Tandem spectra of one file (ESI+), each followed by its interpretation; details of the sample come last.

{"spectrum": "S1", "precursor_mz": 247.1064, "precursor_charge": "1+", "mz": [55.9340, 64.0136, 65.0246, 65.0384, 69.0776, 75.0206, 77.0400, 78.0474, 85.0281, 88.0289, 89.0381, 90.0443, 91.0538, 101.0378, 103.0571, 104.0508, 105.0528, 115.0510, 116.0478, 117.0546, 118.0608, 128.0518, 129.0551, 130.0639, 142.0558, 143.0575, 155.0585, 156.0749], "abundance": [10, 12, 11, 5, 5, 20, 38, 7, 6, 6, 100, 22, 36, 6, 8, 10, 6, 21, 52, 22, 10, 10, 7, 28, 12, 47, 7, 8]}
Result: Ion C13H15N2O3+, likely [M+H]+ of C13H14N2O3; structure open. Estimated probability 0.79. tR 0.7 min.
Peak formulas, by exact mass: 155.0585 C10H7N2+ (C3H8O3 lost) | 130.0639 C9H8N+ (C4H7NO3 lost) | 129.0551 C6H9O3+ (C7H6N2 lost) | 117.0546 C5H9O3+ (C8H6N2 lost) | 116.0478 C8H6N+ (C5H9NO3 lost) | 115.0510 C4H7N2O2+ (C9H8O lost) | 105.0528 C4H9O3+ (C9H6N2 lost) | 101.0378 C8H5+ (C5H10N2O3 lost) | 91.0538 C7H7+ (C6H8N2O3 lost) | 89.0381 C7H5+ (C6H10N2O3 lost) | 85.0281 C4H5O2+ (C9H10N2O lost) | 77.0400 C6H5+ (C7H10N2O3 lost) | 65.0384 C5H5+ (C8H10N2O3 lost) | 65.0246 CH5O3+ (C12H10N2 lost)

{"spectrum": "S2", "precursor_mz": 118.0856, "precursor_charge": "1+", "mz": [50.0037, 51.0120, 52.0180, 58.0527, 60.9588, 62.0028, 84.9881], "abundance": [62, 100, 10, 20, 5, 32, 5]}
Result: The ion is C5H12NO2+. This scan alone may not settle the call. Much of the strong signal is not assigned to this ion. tR 0.8 min.

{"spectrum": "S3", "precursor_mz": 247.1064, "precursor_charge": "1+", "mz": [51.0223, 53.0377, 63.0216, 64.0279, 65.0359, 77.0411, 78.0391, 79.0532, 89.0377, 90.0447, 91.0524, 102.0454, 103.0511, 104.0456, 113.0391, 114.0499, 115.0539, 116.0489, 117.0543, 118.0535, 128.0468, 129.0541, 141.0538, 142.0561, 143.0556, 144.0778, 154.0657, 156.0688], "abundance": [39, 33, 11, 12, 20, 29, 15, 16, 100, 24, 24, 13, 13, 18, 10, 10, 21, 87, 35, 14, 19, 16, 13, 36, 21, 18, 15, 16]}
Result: Ion C13H15N2O3+, likely [M+H]+ of C13H14N2O3; structure open. Estimated probability 0.73. tR 0.7 min.
Peak formulas, by exact mass: 154.0657 C11H8N+ (C2H7NO3 lost) | 141.0538 C7H9O3+ (C6H6N2 lost) | 129.0541 C6H9O3+ (C7H6N2 lost) | 116.0489 C8H6N+ (C5H9NO3 lost) | 115.0539 C9H7+ (C4H8N2O3 lost) | 113.0391 C9H5+ (C4H10N2O3 lost) | 103.0511 C3H7N2O2+ (C10H8O lost) | 91.0524 C7H7+ (C6H8N2O3 lost) | 89.0377 C7H5+ (C6H10N2O3 lost) | 79.0532 C6H7+ (C7H8N2O3 lost) | 63.0216 C5H3+ (C8H12N2O3 lost) | 53.0377 C4H5+ (C9H10N2O3 lost) | 51.0223 C4H3+ (C9H12N2O3 lost)

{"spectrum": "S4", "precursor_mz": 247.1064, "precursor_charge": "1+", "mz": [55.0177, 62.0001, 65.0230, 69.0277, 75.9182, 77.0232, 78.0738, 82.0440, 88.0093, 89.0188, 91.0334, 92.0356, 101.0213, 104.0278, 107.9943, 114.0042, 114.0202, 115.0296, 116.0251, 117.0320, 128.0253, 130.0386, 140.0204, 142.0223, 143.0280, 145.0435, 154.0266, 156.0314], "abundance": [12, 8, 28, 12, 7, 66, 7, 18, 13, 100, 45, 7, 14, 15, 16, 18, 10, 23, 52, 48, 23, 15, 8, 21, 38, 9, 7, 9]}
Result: Best ion formula, uncertain: C13H15N2O3+. This scan alone may not settle the call. tR 0.8 min.

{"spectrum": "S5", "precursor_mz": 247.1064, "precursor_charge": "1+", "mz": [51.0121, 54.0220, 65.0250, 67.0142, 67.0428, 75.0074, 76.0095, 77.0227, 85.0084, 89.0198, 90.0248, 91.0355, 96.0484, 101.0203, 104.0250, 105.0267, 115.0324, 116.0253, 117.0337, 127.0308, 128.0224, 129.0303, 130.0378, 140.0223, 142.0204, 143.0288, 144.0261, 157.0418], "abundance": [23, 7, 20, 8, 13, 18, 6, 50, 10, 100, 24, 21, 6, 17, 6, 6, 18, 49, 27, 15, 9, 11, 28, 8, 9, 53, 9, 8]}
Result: Best ion formula, uncertain: C13H15N2O3+. This scan alone may not settle the call. Much of the strong signal is not assigned to this ion. tR 0.8 min.

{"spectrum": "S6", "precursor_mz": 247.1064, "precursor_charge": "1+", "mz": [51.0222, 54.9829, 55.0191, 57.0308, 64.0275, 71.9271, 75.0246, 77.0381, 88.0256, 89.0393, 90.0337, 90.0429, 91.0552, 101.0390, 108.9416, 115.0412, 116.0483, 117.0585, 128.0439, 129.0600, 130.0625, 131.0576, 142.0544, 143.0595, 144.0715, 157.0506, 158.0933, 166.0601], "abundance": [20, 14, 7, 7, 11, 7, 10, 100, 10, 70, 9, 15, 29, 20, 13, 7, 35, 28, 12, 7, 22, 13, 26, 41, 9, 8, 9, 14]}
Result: Ion C13H15N2O3+, likely [M+H]+ of C13H14N2O3; structure open. Estimated probability 0.82. tR 0.7 min.
Peak formulas, by exact mass: 143.0595 C9H7N2+ (C4H8O3 lost) | 116.0483 C8H6N+ (C5H9NO3 lost) | 101.0390 C8H5+ (C5H10N2O3 lost) | 91.0552 C7H7+ (C6H8N2O3 lost) | 90.0337 C6H4N+ (C7H11NO3 lost) | 89.0393 C7H5+ (C6H10N2O3 lost) | 77.0381 C6H5+ (C7H10N2O3 lost) | 55.0191 C3H3O+ (C10H12N2O2 lost) | 51.0222 C4H3+ (C9H12N2O3 lost)

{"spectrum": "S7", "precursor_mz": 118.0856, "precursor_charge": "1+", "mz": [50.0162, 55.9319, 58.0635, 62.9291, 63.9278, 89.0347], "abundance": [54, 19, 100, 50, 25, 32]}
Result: The ion is C5H12NO2+. This scan alone may not settle the call. Estimated probability 0.93. tR 0.7 min.
Peak formulas, by exact mass: 58.0635 C3H8N+ (C2H4O2 lost)

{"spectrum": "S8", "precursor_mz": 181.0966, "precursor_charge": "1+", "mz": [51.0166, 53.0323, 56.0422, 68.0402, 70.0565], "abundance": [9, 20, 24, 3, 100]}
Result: Best ion formula, uncertain: C9H13N2O2+. Much of the strong signal is not assigned to this ion. tR 0.5 min.

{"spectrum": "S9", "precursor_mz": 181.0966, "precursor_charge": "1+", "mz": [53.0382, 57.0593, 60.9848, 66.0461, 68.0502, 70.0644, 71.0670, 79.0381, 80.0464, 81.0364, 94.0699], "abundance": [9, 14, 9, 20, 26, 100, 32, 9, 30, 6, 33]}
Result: The ion is C9H13N2O2+. This scan alone may not settle the call. Estimated probability 0.97. tR 0.6 min.
Peak formulas, by exact mass: 70.0644 C4H8N+ (C5H5NO2 lost) | 68.0502 C4H6N+ (C5H7NO2 lost) | 53.0382 C4H5+ (C5H8N2O2 lost)

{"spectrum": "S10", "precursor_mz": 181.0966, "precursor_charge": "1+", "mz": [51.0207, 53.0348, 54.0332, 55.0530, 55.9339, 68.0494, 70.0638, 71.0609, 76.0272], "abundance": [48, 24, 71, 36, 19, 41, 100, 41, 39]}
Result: Best ion formula, uncertain: C9H13N2O2+. Estimated probability 0.52. tR 0.6 min.
Peak formulas, by exact mass: 71.0609 C3H7N2+ (C6H6O2 lost) | 70.0638 C4H8N+ (C5H5NO2 lost) | 68.0494 C4H6N+ (C5H7NO2 lost) | 55.0530 C4H7+ (C5H6N2O2 lost) | 54.0332 C3H4N+ (C6H9NO2 lost)

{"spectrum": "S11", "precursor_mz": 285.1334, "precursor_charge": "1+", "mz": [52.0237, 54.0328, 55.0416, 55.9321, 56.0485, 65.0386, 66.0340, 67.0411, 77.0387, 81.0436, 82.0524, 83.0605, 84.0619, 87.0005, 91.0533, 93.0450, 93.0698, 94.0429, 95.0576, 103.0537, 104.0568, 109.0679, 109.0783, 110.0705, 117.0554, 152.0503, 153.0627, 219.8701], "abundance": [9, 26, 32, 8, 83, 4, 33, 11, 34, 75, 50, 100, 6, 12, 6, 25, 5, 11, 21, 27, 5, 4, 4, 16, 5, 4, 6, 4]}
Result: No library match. Formula candidates: C15H17N4O2+, score 0.44. Low-mass fragments fit 93.0698 C7H9+, 83.0605 C4H7N2+, 77.0387 C6H5+, 66.0340 C4H4N+, 56.0485 C3H6N+, 54.0328 C3H4N+. tR 0.7 min.

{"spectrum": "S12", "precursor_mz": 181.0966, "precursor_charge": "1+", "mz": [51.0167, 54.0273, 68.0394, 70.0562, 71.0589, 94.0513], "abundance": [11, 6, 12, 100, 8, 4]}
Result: Best ion formula, uncertain: C9H13N2O2+. This scan alone may not settle the call. Much of the strong signal is not assigned to this ion. tR 0.6 min.

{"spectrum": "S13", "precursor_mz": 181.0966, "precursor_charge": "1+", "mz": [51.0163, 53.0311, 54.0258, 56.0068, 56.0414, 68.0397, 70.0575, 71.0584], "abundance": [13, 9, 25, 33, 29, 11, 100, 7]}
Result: Best ion formula, uncertain: C9H13N2O2+. This scan alone may not settle the call. Much of the strong signal is not assigned to this ion. tR 0.6 min.

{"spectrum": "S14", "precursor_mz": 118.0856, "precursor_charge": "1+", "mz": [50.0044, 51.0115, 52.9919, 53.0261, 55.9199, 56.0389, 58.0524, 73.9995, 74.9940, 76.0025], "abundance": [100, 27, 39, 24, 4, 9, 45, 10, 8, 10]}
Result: The ion is C5H12NO2+. This scan alone may not settle the call. Much of the strong signal is not assigned to this ion. tR 0.8 min.

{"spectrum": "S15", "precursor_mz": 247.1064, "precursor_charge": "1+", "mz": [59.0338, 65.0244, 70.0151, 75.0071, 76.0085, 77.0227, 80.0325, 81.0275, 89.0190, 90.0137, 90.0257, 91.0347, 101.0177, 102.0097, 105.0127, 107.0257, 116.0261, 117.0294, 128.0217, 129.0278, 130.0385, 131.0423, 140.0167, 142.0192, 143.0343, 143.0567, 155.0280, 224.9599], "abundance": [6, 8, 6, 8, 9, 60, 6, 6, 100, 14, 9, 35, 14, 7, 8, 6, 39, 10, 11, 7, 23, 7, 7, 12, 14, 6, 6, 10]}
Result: Best ion formula, uncertain: C13H15N2O3+. This scan alone may not settle the call. Much of the strong signal is not assigned to this ion. tR 0.8 min.

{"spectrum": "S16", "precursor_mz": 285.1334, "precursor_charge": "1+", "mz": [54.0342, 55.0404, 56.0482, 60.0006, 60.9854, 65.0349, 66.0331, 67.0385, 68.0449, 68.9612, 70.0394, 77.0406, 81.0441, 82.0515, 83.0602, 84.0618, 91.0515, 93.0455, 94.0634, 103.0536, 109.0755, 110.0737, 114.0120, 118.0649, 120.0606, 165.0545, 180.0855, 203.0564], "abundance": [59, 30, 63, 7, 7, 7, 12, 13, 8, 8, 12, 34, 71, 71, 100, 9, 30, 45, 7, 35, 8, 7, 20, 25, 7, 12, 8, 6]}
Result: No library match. Formula candidates: C15H17N4O2+, score 0.54. Top candidate: [M+H]+ of C15H16N4O2. Under C15H17N4O2+: main product ions: 203.0564 C9H7N4O2+, 118.0649 C8H8N+, 109.0755 C6H9N2+, 103.0536 C8H7+, 94.0634 C6H8N+, 93.0455 C5H5N2+, 91.0515 C2H7N2O2+, 83.0602 C4H7N2+, 81.0441 C4H5N2+, 66.0331 C4H4N+, 56.0482 C3H6N+, 54.0342 C3H4N+. tR 0.7 min.

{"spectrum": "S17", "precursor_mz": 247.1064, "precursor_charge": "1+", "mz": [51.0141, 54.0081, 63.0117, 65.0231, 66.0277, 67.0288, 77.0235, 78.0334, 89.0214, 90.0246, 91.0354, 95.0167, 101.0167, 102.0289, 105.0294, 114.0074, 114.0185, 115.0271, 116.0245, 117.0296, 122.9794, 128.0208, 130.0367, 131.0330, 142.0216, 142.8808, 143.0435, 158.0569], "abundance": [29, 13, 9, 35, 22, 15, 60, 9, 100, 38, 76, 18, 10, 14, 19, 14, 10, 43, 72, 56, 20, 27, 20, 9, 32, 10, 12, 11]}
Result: Ion C13H15N2O3+, likely [M+H]+ of C13H14N2O3; structure open. This scan alone may not settle the call. Estimated probability 0.89. tR 0.8 min.
Peak formulas, by exact mass: 143.0435 C5H7N2O3+ (C8H8 lost) | 117.0296 C3H5N2O3+ (C10H10 lost) | 114.0185 C4H4NO3+ (C9H11N lost) | 105.0294 C2H5N2O3+ (C11H10 lost) | 89.0214 C3H5O3+ (C10H10N2 lost) | 78.0334 C5H4N+ (C8H11NO3 lost) | 77.0235 C2H5O3+ (C11H10N2 lost) | 67.0288 C3H3N2+ (C10H12O3 lost) | 65.0231 CH5O3+ (C12H10N2 lost)

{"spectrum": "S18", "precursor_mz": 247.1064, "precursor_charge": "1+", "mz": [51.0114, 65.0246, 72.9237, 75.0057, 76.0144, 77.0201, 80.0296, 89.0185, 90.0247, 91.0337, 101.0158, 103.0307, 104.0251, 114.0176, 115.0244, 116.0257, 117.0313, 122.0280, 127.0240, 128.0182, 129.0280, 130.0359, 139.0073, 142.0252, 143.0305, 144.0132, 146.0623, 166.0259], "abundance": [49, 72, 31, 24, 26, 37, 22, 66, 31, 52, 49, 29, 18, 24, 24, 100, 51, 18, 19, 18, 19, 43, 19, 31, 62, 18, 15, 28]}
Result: The ion is C13H15N2O3+. This scan alone may not settle the call. Much of the strong signal is not assigned to this ion. tR 0.8 min.

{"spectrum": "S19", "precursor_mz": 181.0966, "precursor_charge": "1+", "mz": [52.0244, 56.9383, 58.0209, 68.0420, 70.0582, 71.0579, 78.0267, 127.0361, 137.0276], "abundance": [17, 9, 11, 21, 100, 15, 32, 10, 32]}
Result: Best ion formula, uncertain: C9H13N2O2+. This scan alone may not settle the call. Much of the strong signal is not assigned to this ion. tR 0.6 min.

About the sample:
Species: Antarctic bacteria
Acquired on: Agilent QTOF
Medium: IMA
Treatment: lipopolysaccharide (LPS)
Data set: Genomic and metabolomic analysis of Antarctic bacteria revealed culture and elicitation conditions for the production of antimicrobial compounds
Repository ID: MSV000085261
